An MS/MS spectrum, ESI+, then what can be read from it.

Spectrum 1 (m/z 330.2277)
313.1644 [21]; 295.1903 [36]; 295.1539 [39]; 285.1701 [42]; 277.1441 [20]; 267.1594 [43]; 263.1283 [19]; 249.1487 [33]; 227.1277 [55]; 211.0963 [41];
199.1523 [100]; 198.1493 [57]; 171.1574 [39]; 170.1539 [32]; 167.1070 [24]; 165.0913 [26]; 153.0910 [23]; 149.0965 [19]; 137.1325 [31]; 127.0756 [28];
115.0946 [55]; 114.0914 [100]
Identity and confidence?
The ion is C17H32NO5+. A better scan would help confirm this. RT = 6.2 min.
Fragment ions: 295.1903 C17H27O4+ loss of H2O + NH3 | 285.1701 C15H25O5+ loss of C2H7N | 267.1594 C15H23O4+ loss of C2H9NO | 249.1487 C15H21O3+ loss of C2H11NO2 | 227.1277 C12H19O4+ loss of C5H13NO | 198.1493 C11H20NO2+ loss of C6H12O3 | 170.1539 C10H20NO+ loss of C7H12O4 | 167.1070 C10H15O2+ loss of C7H17NO3 | 165.0913 C10H13O2+ loss of C7H19NO3 | 153.0910 C9H13O2+ loss of C8H19NO3 | 149.0965 C10H13O+ loss of C7H19NO4 | 137.1325 C10H17+ loss of C7H15NO5 | 127.0756 C7H11O2+

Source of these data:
Source given for the study: environmental samples
Acquired on: Q Exactive
This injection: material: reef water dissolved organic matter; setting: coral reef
Study: Moorea2021 Diel PearlJam Recharge
